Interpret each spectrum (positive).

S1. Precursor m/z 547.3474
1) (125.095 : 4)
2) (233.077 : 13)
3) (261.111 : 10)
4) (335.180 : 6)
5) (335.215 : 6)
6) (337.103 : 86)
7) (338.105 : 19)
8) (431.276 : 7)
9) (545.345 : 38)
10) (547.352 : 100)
Best ion formula, uncertain: C28H51O10+. This scan alone may not settle the call. Some main peaks are unassigned, so the spectrum may be mixed. Observed at 347 s.

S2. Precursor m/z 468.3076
1) (124.999 : 5) C2H6O4P+
2) (126.020 : 3)
3) (149.058 : 5)
4) (184.072 : 100) C5H15NO4P+
5) (233.073 : 4)
6) (259.132 : 12) C9H24O6P+
7) (261.111 : 12) C8H22O7P+
8) (303.159 : 8) C11H28O7P+
9) (304.160 : 3)
10) (465.280 : 4)
Composition C22H47NO7P+; not identified further. Likely class: Glycerophospholipids. This scan alone may not settle the call. Confidence 0.93. Observed at 348 s.

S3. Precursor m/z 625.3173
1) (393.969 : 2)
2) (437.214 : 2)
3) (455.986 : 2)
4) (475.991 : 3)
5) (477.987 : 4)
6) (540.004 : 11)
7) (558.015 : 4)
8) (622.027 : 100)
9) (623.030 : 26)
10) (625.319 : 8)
Best ion formula, uncertain: C30H50NaO12+. This scan alone may not settle the call. Some main peaks are unassigned, so the spectrum may be mixed. Observed at 349 s.

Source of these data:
Species: Homo sapiens
Mass spectrometer: maXis
Preparation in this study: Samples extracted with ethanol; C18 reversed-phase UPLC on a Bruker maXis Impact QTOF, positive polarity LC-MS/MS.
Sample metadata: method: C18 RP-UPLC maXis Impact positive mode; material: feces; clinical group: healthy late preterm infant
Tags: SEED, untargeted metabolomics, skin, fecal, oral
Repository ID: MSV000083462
